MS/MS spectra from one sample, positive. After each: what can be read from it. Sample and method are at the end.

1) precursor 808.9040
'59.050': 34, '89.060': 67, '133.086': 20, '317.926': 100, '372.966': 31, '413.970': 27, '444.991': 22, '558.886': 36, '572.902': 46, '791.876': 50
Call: Fragments with one fitting formula: 133.086 C6H13O3+, 89.060 C4H9O2+. RT = 1.7 min

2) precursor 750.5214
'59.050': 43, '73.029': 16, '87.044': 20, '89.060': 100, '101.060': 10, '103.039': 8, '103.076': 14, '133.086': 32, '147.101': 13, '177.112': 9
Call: Fragments with one fitting formula: 133.086 C6H13O3+, 103.076 C5H11O2+, 103.039 C4H7O3+, 101.060 C5H9O2+, 89.060 C4H9O2+, 87.044 C4H7O2+, 73.029 C3H5O2+. RT = 1.7 min

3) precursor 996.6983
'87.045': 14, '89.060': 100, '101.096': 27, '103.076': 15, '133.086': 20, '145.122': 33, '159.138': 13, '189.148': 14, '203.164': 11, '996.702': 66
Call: Fragments with one fitting formula: 145.122 C8H17O2+, 133.086 C6H13O3+, 103.076 C5H11O2+, 101.096 C6H13O+, 89.060 C4H9O2+, 87.045 C4H7O2+. RT = 2.1 min

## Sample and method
Organism: Homo sapiens
Acquired on: Q-Exactive MS
Study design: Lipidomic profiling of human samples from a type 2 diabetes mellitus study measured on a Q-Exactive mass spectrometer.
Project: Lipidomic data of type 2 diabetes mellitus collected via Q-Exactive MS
